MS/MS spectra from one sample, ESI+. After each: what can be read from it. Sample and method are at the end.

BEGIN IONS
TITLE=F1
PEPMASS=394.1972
58.9702 4
60.0561 6
66.0637 4
70.0653 5 C4H8N+
84.0445 5 C4H6NO+
86.0349 5
86.0965 69 C5H12N+
110.0713 6 C5H8N3+
120.0807 100 C8H10N+
233.1649 46 C14H21N2O+
261.1602 10 C15H21N2O2+
281.1129 11 C13H17N2O5+
END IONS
[M+H]+ of C19H27N3O6; a weak lead is Ile-Phe-Asp, CCC(C)C(N)C(=O)NC(Cc1ccccc1)C(=O)NC(CC(=O)O)C(=O)O or something close to it. Estimated probability 0.51. Elutes at 147 s.
Possible structures for C19H27N3O6 [M+H]+ (probability): 51% Ile-Phe-Asp, CCC(C)C(N)C(=O)NC(Cc1ccccc1)C(=O)NC(CC(=O)O)C(=O)O; 9% Leu-Phe-Asp, CC(C)CC(N)C(=O)NC(Cc1ccccc1)C(=O)NC(CC(=O)O)C(=O)O; 40% none of these

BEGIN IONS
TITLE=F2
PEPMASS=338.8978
70.0653 8 C4H8N+
72.0446 6 C3H6NO+
73.0284 3
86.0964 3
90.0550 33 C3H8NO2+
235.8710 4
248.8657 3
249.8496 100 C5H2Br2NO+
278.8754 5 C6H5Br2N2O+
320.8870 22 C8H7Br2N2O2+
338.8973 69 C8H9Br2N2O3+ (precursor)
END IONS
Best ion formula, uncertain: C8H9Br2N2O3+. Estimated probability 0.63. Elutes at 149 s.
Possible structures for C8H8Br2N2O3 [M+H]+ (probability): 22% 3-[(4,5-dibromo-1H-pyrrole-2-carbonyl)amino]propanoic acid, O=C(O)CCNC(=O)c1cc(Br)c(Br)[nH]1; 7% O=C(O)CCNC(=O)c1[nH]cc(Br)c1Br (in silico); 71% none of these

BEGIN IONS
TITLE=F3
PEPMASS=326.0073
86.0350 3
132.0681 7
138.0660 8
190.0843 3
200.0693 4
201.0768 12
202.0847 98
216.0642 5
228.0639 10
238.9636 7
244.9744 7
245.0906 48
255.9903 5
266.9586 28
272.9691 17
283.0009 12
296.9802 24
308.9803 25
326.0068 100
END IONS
Losses from the precursor: NH3 to 308.9803, HNCO to 283.0009. Elutes at 149 s.

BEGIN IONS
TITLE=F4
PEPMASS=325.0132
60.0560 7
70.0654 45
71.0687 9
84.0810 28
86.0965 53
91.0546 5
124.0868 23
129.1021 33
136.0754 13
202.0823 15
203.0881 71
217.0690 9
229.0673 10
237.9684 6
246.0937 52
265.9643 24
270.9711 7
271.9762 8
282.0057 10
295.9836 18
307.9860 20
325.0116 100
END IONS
Best ion formula, uncertain: C11H11BrN5O2+. The selected precursor is its M+1 isotope peak. Elutes at 150 s.

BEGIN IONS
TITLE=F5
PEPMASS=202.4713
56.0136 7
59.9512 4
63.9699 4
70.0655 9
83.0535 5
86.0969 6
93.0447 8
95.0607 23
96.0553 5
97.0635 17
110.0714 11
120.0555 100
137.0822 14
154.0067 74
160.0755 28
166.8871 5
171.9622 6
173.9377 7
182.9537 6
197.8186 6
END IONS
Unassigned. Elutes at 151 s.

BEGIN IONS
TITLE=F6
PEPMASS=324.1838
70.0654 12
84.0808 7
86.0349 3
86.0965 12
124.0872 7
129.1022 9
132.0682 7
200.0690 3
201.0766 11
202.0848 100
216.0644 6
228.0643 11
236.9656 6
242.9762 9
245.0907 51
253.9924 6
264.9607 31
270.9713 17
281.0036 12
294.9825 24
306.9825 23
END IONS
Small ions: 129.1022 C6H13N2O+, 124.0872 C6H10N3+, 86.0965 C5H12N+, 84.0808 C5H10N+, 70.0654 C4H8N+. Elutes at 151 s.

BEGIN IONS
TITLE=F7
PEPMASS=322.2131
70.0655 7 C4H8N+
72.0810 3 C4H10N+
86.0966 5 C5H12N+
98.0600 47 C5H8NO+
120.0809 5 C8H10N+
129.1022 5 C6H13N2O+
152.1069 34 C9H14NO+
175.1187 5
201.0532 4
237.1598 57 C13H21N2O2+
237.1828 3
243.0752 3
279.9721 4
305.1611 2
316.9444 4
322.2130 100 C17H28N3O3+ (precursor)
END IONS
C17H28N3O3+; most likely C17H27N3O3 as [M+H]+. No structure assigned. Estimated probability 0.71. Elutes at 152 s.

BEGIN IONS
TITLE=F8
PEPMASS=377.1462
57.0340 10 C3H5O+
69.0336 6 C4H5O+
70.0655 11 C4H8N+
86.0966 23 C5H12N+
99.0441 10 C5H7O2+
120.0810 20 C8H10N+
243.0872 97
377.1439 100 C17H21N4O6+ (precursor)
END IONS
[M+H]+ of C17H20N4O6, probably Riboflavin, Cc1cc2nc3c(=O)[nH]c(=O)nc-3n(CC(O)C(O)C(O)CO)c2cc1C. Estimated probability 0.71. Elutes at 152 s.
Possible structures for C17H20N4O6 [M+H]+ (probability): 71% Riboflavin, Cc1cc2nc3c(=O)[nH]c(=O)nc-3n(CC(O)C(O)C(O)CO)c2cc1C; 8% Cc1cc2nc(-c3nnco3)c(=O)n(CC(O)C(O)C(O)CO)c2cc1C; 7% Cc1cccc2c1nc1c(=O)n(C)c(=O)nc-1n2CC(O)C(O)C(O)CO; 6% Cc1cc2nc3[nH]c(=O)n(CC(O)C(O)C(O)CO)c(=O)c3nc2cc1C; 8% none of these

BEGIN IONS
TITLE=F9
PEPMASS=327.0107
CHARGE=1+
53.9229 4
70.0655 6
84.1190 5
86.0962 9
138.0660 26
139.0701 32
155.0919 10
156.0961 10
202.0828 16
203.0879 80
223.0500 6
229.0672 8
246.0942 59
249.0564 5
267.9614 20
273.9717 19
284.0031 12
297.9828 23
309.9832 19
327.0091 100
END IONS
Losses from the precursor: NH3 to 309.9832. Small ions: 86.0962 C5H12N+, 70.0655 C4H8N+. Elutes at 153 s.

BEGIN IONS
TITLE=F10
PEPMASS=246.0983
72.0812 2
118.0651 2
133.0761 9 C8H9N2+
147.0551 4 C8H7N2O+
158.0715 6 C9H8N3+
159.0552 10 C9H7N2O+
161.0709 6 C9H9N2O+
165.0660 4 C8H9N2O2+
176.0819 7 C9H10N3O+
186.0660 7 C10H8N3O+
187.0499 50 C10H7N2O2+
193.0606 27
201.0762 2 C10H9N4O+
203.0923 34 C10H11N4O+
204.0764 3 C10H10N3O2+
216.9507 3
217.0717 41 C10H9N4O2+
229.0715 36 C11H9N4O2+
246.0984 100 C11H12N5O2+ (precursor)
END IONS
[M+H]+ of C11H11N5O2; best candidate, uncertain: N=C1NC(=O)C(=C2CCNC(=O)c3[nH]ccc32)N1. Estimated probability 0.59. Elutes at 154 s.
Possible structures for C11H11N5O2 [M+H]+ (probability): 59% N=C1NC(=O)C(=C2CCNC(=O)c3[nH]ccc32)N1; 6% NC1=NC(=C2CNC(=O)c3[nH]ccc3C2)C(=O)N1; 35% none of these

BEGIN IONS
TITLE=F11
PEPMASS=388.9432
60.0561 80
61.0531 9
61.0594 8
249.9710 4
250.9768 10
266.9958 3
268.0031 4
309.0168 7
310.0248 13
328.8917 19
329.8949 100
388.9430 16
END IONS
Ion formula C11H12Br2N5O+; adduct and structure open. The selected precursor is its M+1 isotope peak. Elutes at 156 s.

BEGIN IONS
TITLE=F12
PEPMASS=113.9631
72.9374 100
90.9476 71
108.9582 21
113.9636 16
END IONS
Reads as iron adduct ion (FeC2H4NO+). Estimated probability 0.97. Elutes at 157 s.

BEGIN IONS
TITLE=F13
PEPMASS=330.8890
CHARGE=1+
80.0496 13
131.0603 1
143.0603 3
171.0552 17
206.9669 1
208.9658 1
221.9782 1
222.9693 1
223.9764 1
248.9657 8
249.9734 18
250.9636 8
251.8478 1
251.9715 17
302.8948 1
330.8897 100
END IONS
Reads as inorganic or metal-containing ion. Estimated probability 0.80. Elutes at 158 s.

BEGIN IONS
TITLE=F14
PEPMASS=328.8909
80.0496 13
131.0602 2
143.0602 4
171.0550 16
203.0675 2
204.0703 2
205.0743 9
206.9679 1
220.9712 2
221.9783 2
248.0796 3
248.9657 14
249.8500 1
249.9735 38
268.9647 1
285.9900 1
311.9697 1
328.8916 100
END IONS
Small ions: 80.0496 C5H6N+. Elutes at 159 s.

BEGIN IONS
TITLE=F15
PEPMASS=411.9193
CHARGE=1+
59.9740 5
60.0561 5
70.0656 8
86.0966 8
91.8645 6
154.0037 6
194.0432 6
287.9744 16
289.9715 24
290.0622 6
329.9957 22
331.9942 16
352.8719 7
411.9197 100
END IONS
Small ions: 86.0966 C5H12N+, 70.0656 C4H8N+. Commonly read as 86.0966 (leucine or isoleucine immonium), 70.0656 (proline immonium), though other structures fit. Elutes at 159 s.

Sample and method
Source given for the study: environmental samples
Acquired on: Q Exactive
Preparation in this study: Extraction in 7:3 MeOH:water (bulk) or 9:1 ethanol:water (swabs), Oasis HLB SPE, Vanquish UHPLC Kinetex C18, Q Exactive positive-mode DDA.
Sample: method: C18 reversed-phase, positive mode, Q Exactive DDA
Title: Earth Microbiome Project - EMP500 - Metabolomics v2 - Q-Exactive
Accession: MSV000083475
